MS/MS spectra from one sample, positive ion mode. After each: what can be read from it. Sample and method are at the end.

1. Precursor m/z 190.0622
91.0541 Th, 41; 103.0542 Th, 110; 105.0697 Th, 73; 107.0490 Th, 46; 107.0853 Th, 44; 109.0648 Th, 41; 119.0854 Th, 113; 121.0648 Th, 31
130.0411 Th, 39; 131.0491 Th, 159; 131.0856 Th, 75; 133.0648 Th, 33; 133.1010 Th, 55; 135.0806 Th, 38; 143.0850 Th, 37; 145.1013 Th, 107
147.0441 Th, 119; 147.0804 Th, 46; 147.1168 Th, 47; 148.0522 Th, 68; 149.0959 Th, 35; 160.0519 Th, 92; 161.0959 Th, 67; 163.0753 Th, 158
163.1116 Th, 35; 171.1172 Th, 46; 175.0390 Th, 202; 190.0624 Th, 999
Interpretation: Probably not a sample metabolite as such: calcium adduct ion, CaC5H14N2O3+. Confidence 0.51. Retention time: 193 s.

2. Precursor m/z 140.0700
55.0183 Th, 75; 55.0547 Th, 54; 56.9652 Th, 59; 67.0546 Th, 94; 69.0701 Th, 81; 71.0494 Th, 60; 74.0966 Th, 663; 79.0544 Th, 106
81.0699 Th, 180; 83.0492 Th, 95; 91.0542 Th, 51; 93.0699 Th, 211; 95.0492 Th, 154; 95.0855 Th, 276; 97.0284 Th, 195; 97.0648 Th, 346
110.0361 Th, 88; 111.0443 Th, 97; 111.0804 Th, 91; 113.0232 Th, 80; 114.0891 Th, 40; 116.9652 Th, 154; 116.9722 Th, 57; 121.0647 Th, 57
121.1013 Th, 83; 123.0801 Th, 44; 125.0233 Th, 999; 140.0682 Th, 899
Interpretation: Neutral losses: HNCO to 97.0648, CH3NO to 95.0492. Small ions: 111.0443 C6H7O2+, 97.0648 C6H9O+, 97.0284 C5H5O2+, 95.0492 C6H7O+, 93.0699 C7H9+, 91.0542 C7H7+, 83.0492 C5H7O+, 81.0699 C6H9+, 79.0544 C6H7+, 74.0966 C4H12N+, 71.0494 C4H7O+, 69.0701 C5H9+, 67.0546 C5H7+, 55.0547 C4H7+, 55.0183 C3H3O+. Formula: undetermined. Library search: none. Retention time: 189 s.

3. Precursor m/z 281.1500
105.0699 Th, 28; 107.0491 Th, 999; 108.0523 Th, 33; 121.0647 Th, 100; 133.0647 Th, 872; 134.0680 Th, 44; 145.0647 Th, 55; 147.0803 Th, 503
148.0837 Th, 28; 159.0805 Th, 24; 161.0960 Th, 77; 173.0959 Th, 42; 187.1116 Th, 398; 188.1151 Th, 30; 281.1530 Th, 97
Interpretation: Small ions: 121.0647 C8H9O+, 107.0491 C7H7O+. Ranked ion formulas (unconfirmed): C14H21N2O4+, score 0.47. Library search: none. Retention time: 197 s.

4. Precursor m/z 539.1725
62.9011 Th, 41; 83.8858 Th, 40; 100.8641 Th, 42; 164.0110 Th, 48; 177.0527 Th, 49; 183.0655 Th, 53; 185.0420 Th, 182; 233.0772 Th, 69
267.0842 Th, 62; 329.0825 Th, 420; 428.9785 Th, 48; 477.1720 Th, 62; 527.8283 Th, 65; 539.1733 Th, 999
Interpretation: C23H32NaO13+; most likely C23H32O13 as [M+Na]+. No structure assigned. Retention time: 190 s.

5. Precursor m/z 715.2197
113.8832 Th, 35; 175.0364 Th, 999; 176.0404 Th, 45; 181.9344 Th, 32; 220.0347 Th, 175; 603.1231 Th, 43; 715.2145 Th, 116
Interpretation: Tentative composition C33H40NaO16+. This scan alone may not settle the call. Confidence 0.71. Retention time: 182 s.
Peak formulas, by exact mass: 175.0364 C8H8NaO3+; 220.0347 C9H9NaO5+•; 715.2145 precursor

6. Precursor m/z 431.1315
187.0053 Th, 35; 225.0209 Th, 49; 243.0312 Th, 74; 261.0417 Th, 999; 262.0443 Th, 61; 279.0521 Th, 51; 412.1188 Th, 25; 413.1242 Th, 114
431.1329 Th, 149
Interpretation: Tentative composition C22H23O9+. This scan alone may not settle the call. Retention time: 194 s.

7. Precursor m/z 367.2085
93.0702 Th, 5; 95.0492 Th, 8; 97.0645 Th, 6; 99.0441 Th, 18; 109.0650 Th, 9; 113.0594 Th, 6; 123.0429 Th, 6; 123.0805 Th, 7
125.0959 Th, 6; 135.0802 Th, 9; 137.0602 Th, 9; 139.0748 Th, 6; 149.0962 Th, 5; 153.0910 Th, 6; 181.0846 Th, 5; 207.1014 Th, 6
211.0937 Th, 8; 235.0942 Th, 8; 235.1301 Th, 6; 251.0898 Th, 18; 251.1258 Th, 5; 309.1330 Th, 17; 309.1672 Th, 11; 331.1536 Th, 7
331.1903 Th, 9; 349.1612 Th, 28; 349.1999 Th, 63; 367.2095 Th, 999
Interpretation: C18H32NaO6+; most likely C18H32O6 as [M+Na]+. No structure assigned. Retention time: 187 s.

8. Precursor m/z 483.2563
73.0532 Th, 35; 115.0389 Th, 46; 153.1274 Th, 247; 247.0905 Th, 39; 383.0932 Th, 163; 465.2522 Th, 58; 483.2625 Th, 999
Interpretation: Small ions: 153.1274 C10H17O+, 115.0389 C5H7O3+. Formula: undetermined. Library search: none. Retention time: 184 s.

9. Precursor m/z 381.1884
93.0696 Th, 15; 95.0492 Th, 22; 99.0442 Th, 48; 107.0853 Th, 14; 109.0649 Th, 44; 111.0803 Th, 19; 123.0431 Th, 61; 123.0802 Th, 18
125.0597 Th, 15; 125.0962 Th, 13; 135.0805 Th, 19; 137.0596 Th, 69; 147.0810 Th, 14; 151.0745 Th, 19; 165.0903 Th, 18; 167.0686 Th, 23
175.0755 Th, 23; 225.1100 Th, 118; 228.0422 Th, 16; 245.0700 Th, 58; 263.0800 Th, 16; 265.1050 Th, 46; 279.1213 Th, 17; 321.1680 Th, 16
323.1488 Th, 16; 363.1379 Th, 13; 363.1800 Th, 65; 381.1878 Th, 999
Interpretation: Tentative composition C18H30NaO7+. This scan alone may not settle the call. Confidence 0.73. Retention time: 196 s.
Peak formulas, by exact mass: 93.0696 C7H9+; 95.0492 C6H7O+; 99.0442 C5H7O2+; 107.0853 C8H11+; 109.0649 C7H9O+; 111.0803 C7H11O+; 123.0431 C7H7O2+; 123.0802 C8H11O+; 125.0597 C7H9O2+; 125.0962 C8H13O+; 135.0805 C9H11O+; 137.0596 C8H9O2+; 147.0810 C10H11O+; 151.0745 C9H11O2+; 165.0903 C10H13O2+; 167.0686 C7H12NaO3+; 175.0755 C11H11O2+; 225.1100 C10H18NaO4+; 265.1050 C12H18NaO5+; 321.1680 C16H26NaO5+ (C2H4O2 lost); 381.1878 precursor

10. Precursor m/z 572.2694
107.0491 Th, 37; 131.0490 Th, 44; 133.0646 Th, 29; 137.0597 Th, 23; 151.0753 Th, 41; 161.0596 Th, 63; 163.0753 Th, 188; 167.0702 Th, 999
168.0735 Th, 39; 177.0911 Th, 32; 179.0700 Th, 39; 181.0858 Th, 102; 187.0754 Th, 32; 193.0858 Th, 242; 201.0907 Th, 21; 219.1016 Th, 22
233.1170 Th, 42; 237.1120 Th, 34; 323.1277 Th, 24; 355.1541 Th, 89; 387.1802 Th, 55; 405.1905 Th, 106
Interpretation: Tentatively Ssioriside, COc1cc(CC(CO)C(COC2OCC(O)C(O)C2O)Cc2cc(OC)c(O)c(OC)c2)cc(OC)c1O or a related isomer (C27H38O12, [M+NH4]+). Likely class: Lignan glycosides. Confidence 0.69. Retention time: 187 s.
Structure candidates for C27H38O12 [M+NH4]+, most likely first: 0.69 Ssioriside, COc1cc(CC(CO)C(COC2OCC(O)C(O)C2O)Cc2cc(OC)c(O)c(OC)c2)cc(OC)c1O; 0.31 none of these
Peak formulas, by exact mass: 131.0490 C9H7O+; 151.0753 C9H11O2+; 161.0596 C10H9O2+; 163.0753 C10H11O2+; 167.0702 C9H11O3+; 181.0858 C10H13O3+; 193.0858 C11H13O3+; 233.1170 C14H17O3+; 405.1905 C22H29O7+

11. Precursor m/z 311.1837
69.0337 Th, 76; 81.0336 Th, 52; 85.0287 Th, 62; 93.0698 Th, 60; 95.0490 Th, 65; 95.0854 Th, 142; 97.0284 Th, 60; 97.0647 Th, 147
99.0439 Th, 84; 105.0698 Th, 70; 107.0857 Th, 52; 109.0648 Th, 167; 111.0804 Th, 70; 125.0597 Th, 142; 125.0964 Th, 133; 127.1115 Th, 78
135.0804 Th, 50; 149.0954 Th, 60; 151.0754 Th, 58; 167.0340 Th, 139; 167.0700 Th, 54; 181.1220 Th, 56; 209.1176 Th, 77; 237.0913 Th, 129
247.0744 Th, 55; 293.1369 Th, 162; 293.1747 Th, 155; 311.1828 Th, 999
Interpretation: Small ions: 151.0754 C9H11O2+, 135.0804 C9H11O+, 127.1115 C8H15O+, 125.0964 C8H13O+, 125.0597 C7H9O2+, 111.0804 C7H11O+, 109.0648 C7H9O+, 107.0857 C8H11+, 105.0698 C8H9+, 99.0439 C5H7O2+, 97.0647 C6H9O+, 97.0284 C5H5O2+, 95.0854 C7H11+, 95.0490 C6H7O+, 93.0698 C7H9+, 85.0287 C4H5O2+, 81.0336 C5H5O+, 69.0337 C4H5O+. Formula: undetermined. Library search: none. Retention time: 190 s.

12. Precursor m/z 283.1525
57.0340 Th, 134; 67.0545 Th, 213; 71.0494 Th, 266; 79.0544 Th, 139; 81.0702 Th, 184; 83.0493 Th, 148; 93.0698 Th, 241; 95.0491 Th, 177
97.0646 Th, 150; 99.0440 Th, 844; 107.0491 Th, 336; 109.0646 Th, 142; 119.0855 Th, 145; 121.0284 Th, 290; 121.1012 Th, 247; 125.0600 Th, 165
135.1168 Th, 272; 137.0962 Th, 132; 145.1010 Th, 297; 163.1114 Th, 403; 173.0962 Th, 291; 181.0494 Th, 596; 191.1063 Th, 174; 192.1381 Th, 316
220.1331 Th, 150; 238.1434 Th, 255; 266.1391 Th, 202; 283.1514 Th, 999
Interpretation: Small ions: 163.1114 C11H15O+, 145.1010 C11H13+, 137.0962 C9H13O+, 135.1168 C10H15+, 125.0600 C7H9O2+, 121.1012 C9H13+, 119.0855 C9H11+, 109.0646 C7H9O+, 107.0491 C7H7O+, 99.0440 C5H7O2+, 97.0646 C6H9O+, 95.0491 C6H7O+, 93.0698 C7H9+, 83.0493 C5H7O+, 81.0702 C6H9+, 79.0544 C6H7+, 71.0494 C4H7O+, 67.0545 C5H7+, 57.0340 C3H5O+. Formula: undetermined. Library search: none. Retention time: 192 s.

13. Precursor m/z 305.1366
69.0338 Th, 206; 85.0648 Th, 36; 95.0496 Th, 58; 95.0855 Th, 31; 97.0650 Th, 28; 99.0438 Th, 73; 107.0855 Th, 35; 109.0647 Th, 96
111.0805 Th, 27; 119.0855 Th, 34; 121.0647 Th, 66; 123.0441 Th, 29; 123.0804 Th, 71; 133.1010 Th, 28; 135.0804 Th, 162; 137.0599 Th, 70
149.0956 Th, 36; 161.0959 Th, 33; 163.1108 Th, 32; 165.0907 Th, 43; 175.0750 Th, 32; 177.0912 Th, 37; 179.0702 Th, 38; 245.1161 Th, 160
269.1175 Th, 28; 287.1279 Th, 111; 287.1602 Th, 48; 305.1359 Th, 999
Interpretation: Tentative composition C15H22NaO5+. Confidence 0.74. Retention time: 185 s.
Peak formulas, by exact mass: 69.0338 C4H5O+; 85.0648 C5H9O+; 95.0496 C6H7O+; 95.0855 C7H11+; 97.0650 C6H9O+; 99.0438 C5H7O2+; 107.0855 C8H11+; 109.0647 C7H9O+; 111.0805 C7H11O+; 119.0855 C9H11+; 121.0647 C8H9O+; 123.0441 C7H7O2+; 123.0804 C8H11O+; 133.1010 C10H13+; 135.0804 C9H11O+; 137.0599 C8H9O2+; 149.0956 C10H13O+; 161.0959 C11H13O+; 163.1108 C11H15O+; 165.0907 C10H13O2+; 175.0750 C11H11O2+; 177.0912 C11H13O2+; 179.0702 C10H11O3+; 245.1161 C15H17O3+ (H5NaO2 lost); 305.1359 precursor

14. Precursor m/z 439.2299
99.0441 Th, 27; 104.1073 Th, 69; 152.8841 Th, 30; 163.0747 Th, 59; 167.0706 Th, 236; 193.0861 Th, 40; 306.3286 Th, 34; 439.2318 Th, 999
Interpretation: Tentative composition C21H36NaO8+. This scan alone may not settle the call. Confidence 0.74. Retention time: 188 s.
Peak formulas, by exact mass: 99.0441 C5H7O2+; 163.0747 C10H11O2+; 167.0706 C9H11O3+; 193.0861 C11H13O3+; 439.2318 precursor

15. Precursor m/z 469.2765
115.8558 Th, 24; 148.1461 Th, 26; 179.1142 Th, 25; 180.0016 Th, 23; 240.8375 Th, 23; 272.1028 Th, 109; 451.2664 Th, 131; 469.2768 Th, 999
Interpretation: Likely O=C(O)CCCCCNc1nc(NCCCCCC(=O)O)nc(NCCCCCC(=O)O)n1 (C21H36N6O6, [M+H]+). Retention time: 184 s.

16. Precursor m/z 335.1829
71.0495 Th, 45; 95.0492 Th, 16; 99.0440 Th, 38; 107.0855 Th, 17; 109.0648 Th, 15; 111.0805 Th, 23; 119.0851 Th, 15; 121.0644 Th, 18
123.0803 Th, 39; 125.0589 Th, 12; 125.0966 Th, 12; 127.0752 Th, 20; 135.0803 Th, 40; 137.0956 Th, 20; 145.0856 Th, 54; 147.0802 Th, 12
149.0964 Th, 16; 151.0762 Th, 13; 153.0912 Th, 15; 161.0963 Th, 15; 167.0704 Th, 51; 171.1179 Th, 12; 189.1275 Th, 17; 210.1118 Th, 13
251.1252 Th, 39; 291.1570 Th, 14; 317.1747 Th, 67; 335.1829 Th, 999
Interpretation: C17H28NaO5+; most likely C17H28O5 as [M+Na]+. No structure assigned. Confidence 0.73. Retention time: 198 s.
Peak formulas, by exact mass: 71.0495 C4H7O+; 95.0492 C6H7O+; 99.0440 C5H7O2+; 107.0855 C8H11+; 109.0648 C7H9O+; 111.0805 C7H11O+; 119.0851 C9H11+; 121.0644 C8H9O+; 123.0803 C8H11O+; 125.0589 C7H9O2+; 125.0966 C8H13O+; 127.0752 C7H11O2+; 135.0803 C9H11O+; 137.0956 C9H13O+; 145.0856 C7H13O3+; 147.0802 C10H11O+; 149.0964 C10H13O+; 151.0762 C9H11O2+; 153.0912 C9H13O2+; 161.0963 C11H13O+; 167.0704 C9H11O3+; 189.1275 C13H17O+; 251.1252 C12H20NaO4+ (C5H8O lost); 291.1570 C15H24NaO4+ (C2H4O lost); 335.1829 precursor

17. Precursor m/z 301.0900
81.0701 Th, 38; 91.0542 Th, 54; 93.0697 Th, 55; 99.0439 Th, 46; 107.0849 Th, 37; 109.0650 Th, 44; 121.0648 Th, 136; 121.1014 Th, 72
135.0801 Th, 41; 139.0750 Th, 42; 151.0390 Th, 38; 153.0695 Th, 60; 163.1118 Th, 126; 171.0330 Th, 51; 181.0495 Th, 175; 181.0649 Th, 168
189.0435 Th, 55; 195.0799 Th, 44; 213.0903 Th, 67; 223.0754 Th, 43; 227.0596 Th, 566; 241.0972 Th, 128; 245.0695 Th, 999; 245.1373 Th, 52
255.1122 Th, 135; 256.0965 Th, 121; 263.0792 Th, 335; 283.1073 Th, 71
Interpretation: Small ions: 163.1118 C11H15O+, 121.1014 C9H13+, 121.0648 C8H9O+, 93.0697 C7H9+, 91.0542 C7H7+. Formula: undetermined. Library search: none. Retention time: 189 s.

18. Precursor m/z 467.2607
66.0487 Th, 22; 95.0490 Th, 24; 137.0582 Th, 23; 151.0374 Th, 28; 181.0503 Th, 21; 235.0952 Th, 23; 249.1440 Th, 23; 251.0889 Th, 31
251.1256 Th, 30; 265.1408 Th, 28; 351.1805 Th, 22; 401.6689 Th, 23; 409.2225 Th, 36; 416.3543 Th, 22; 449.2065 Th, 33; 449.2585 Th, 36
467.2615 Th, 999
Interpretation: Tentative composition C23H40NaO8+. This scan alone may not settle the call. Retention time: 197 s.

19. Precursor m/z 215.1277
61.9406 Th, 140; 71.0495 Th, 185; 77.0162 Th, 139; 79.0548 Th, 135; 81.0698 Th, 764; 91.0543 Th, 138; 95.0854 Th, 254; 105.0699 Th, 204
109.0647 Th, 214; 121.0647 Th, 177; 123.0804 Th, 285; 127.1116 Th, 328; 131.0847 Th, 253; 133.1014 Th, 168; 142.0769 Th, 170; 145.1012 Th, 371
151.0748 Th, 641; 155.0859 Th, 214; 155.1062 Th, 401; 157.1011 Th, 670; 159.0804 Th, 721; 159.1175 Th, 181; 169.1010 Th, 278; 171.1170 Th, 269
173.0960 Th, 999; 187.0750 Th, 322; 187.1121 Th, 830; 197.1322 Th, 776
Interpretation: The ion is C11H19O4+. This ion alone may not settle the call. Retention time: 188 s.

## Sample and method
Organism: Homo sapiens
Instrument: Q Exactive
This injection: method: C18 reverse phase, positive mode, Q Exactive; extract: ethanol-water (9:1); material: stool; time: visit 2; treatment: sleep restriction/sleep loss
Project: ONR Primary - Stool
Keywords: metabolomics, GNPS, Humans, Sleep
